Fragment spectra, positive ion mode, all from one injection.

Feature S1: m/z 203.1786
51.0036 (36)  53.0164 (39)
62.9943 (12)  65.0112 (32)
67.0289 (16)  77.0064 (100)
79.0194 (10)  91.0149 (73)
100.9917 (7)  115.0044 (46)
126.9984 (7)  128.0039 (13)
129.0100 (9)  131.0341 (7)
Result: Best ion formula, uncertain: C15H23+. A better scan would help confirm this. Some main peaks are unassigned, so the spectrum may be mixed. Elutes at 1.4 min.

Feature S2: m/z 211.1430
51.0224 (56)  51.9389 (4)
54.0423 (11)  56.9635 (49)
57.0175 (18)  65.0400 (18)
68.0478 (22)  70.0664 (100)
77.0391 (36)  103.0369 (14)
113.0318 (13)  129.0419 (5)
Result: Likely formula C11H18N2O2 ([M+H]+, ion C11H19N2O2+). Elutes at 1.2 min.

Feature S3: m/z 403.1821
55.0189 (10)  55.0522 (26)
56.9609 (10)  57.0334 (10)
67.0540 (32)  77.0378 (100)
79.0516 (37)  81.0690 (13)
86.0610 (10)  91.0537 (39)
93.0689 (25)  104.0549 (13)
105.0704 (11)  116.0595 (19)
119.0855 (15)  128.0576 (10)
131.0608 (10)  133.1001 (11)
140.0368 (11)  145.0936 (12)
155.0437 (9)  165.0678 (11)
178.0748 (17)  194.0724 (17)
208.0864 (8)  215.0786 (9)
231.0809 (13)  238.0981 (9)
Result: Fragments with one fitting formula: 119.0855 C9H11+, 105.0704 C8H9+, 55.0189 C3H3O+. No formula scored well. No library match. Elutes at 1.6 min.

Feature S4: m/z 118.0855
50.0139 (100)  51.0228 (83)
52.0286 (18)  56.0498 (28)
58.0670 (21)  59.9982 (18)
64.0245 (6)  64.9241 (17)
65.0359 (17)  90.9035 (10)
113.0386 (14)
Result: Main product ions: 56.0498 C3H6N+, 51.0228 C4H3+. Best ion formula, uncertain: C5H12NO2+. Elutes at 1.3 min.

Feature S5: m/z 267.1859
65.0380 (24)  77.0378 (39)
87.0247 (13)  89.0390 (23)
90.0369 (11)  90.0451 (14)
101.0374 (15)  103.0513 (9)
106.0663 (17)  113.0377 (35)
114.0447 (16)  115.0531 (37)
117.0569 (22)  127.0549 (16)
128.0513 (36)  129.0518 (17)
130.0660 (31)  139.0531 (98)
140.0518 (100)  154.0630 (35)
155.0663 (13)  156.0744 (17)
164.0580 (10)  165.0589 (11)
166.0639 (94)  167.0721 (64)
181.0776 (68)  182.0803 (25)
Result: Likely calcium adduct ion: CaC14H29NO+. Elutes at 1.7 min.

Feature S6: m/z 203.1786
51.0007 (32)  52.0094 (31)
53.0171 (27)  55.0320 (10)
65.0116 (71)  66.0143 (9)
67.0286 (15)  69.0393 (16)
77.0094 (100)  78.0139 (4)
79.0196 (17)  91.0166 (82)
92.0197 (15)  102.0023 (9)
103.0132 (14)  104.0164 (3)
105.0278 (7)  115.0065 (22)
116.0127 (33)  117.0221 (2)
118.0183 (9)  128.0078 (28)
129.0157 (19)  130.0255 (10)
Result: The ion is C15H23+. A better scan would help confirm this. Some main peaks are unassigned, so the spectrum may be mixed. Elutes at 1.6 min.

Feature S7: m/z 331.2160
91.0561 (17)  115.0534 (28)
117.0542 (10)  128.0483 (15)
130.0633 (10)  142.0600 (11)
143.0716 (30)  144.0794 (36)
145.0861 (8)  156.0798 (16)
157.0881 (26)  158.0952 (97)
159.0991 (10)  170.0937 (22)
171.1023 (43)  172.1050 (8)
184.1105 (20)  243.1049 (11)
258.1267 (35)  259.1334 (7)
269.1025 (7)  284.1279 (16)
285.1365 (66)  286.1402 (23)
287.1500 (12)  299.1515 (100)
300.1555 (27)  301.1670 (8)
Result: Fragments: 258.1267 C19H16N+, 184.1105 C13H14N+, 158.0952 C11H12N+, 156.0798 C11H10N+, 144.0794 C10H10N+, 115.0534 C9H7+. Best ion formula, uncertain: C23H27N2+. Elutes at 1.7 min.

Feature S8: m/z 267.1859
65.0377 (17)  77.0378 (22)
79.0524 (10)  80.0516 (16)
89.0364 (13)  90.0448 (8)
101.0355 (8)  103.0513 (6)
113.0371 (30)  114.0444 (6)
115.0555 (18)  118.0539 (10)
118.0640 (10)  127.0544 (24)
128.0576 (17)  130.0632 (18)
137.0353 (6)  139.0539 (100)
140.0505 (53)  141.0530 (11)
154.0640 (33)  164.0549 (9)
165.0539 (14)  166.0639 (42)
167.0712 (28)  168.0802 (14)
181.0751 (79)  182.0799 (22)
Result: Likely calcium adduct ion: CaC14H29NO+. Elutes at 1.7 min.

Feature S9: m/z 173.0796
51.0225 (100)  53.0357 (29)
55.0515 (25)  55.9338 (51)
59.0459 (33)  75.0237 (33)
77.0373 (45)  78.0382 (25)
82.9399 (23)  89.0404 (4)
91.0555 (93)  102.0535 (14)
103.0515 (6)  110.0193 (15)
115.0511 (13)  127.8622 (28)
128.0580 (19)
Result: Best ion formula, uncertain: C8H13O4+. A better scan would help confirm this. Some main peaks are unassigned, so the spectrum may be mixed. Elutes at 1.3 min.

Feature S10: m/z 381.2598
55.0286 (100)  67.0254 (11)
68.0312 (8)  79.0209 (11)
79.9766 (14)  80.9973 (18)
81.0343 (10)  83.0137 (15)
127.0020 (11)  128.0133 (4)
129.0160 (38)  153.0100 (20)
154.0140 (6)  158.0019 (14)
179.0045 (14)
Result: Fragments with one fitting formula: 83.0137 C4H3O2+, 55.0286 C2H3N2+. No formula scored well. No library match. Elutes at 1.4 min.

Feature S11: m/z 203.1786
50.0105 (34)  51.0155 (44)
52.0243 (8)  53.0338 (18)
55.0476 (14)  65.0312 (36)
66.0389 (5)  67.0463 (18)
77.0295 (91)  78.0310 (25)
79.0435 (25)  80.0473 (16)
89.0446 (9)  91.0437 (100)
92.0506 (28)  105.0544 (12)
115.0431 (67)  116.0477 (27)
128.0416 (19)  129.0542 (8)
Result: The ion is C15H23+. A better scan would help confirm this. Some main peaks are unassigned, so the spectrum may be mixed. Elutes at 1.1 min.

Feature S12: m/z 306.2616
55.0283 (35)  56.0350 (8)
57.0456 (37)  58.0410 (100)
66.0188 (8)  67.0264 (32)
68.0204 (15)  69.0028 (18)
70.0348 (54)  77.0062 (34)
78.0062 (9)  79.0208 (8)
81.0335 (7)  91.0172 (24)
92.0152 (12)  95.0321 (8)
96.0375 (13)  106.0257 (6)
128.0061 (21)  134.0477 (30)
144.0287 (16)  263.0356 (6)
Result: Best ion formula, uncertain: C16H36NO4+. A better scan would help confirm this. Some main peaks are unassigned, so the spectrum may be mixed. Elutes at 1.4 min.

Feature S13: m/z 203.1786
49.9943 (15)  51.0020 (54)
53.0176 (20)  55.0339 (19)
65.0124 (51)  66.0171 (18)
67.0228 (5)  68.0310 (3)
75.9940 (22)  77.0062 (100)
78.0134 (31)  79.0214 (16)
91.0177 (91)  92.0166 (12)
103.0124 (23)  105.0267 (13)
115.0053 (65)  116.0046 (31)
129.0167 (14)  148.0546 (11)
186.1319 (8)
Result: The ion is C15H23+. A better scan would help confirm this. Some main peaks are unassigned, so the spectrum may be mixed. Elutes at 1.6 min.

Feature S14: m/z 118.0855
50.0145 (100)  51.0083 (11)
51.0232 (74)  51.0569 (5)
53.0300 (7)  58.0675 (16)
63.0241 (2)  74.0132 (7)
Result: Best ion formula, uncertain: C5H12NO2+. Elutes at 1.1 min.

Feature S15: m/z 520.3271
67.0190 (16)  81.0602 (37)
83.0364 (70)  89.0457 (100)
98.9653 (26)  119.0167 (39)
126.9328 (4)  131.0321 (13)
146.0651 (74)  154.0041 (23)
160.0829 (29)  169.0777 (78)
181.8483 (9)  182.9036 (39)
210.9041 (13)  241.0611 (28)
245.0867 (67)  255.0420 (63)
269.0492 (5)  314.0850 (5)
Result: Best ion formula, uncertain: C22H50NO12+. A better scan would help confirm this. Elutes at 1.1 min.

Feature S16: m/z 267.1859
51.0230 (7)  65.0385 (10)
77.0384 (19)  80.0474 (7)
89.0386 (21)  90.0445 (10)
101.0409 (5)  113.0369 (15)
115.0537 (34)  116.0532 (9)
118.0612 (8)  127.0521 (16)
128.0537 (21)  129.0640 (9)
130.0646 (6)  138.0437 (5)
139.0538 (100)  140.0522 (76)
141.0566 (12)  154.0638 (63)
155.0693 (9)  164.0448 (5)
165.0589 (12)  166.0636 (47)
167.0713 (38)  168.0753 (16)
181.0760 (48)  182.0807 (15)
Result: Likely calcium adduct ion: CaC14H29NO+. Elutes at 1.7 min.

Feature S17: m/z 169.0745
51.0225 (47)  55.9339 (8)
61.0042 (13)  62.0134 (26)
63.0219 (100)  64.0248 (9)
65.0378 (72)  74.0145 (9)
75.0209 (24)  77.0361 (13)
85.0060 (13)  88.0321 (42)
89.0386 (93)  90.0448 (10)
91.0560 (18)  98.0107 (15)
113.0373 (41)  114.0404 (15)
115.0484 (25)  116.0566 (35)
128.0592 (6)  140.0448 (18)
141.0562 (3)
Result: Assigned ions: 113.0373 C9H5+, 89.0386 C7H5+, 65.0378 C5H5+, 63.0219 C5H3+, 51.0225 C4H3+. Tentatively Norharman, c1ccc2c(c1)[nH]c1cnccc12 (C11H8N2, [M+H]+). Elutes at 1.1 min.
Structure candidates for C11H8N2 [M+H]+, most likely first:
  Norharman, c1ccc2c(c1)[nH]c1cnccc12, p=0.52
  C1=Cc2c[nH]c3cccc(c23)C=N1, p=0.04
  other, p=0.44

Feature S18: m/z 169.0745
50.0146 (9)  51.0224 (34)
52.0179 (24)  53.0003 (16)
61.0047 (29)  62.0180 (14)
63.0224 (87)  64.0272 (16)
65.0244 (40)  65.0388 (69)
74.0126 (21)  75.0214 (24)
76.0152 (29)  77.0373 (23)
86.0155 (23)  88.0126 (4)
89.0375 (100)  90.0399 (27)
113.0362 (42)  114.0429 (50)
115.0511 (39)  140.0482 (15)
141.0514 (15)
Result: Tentatively Norharman, c1ccc2c(c1)[nH]c1cnccc12 (C11H8N2, [M+H]+). Elutes at 1.1 min.
Structure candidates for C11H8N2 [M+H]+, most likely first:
  Norharman, c1ccc2c(c1)[nH]c1cnccc12, p=0.51
  C1=Cc2c[nH]c3cccc(c23)C=N1, p=0.04
  other, p=0.45

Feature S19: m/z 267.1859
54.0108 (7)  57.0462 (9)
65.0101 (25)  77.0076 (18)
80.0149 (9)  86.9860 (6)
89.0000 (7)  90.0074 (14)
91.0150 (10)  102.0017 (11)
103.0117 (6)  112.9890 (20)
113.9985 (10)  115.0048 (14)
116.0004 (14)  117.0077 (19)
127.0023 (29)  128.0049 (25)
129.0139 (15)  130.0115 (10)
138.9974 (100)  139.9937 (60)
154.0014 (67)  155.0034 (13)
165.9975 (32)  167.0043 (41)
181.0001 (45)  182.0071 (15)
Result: Best ion formula, uncertain: C18H23N2+. A better scan would help confirm this. Some main peaks are unassigned, so the spectrum may be mixed. Elutes at 1.7 min.

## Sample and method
Species: Antarctic bacteria
Acquired on: Agilent QTOF
Study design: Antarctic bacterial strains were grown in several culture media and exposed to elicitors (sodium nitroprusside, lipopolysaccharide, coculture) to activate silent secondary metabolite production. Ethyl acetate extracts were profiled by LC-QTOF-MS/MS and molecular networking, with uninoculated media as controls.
Run details: medium: ISP4; treatment: lipopolysaccharide (LPS)
Project: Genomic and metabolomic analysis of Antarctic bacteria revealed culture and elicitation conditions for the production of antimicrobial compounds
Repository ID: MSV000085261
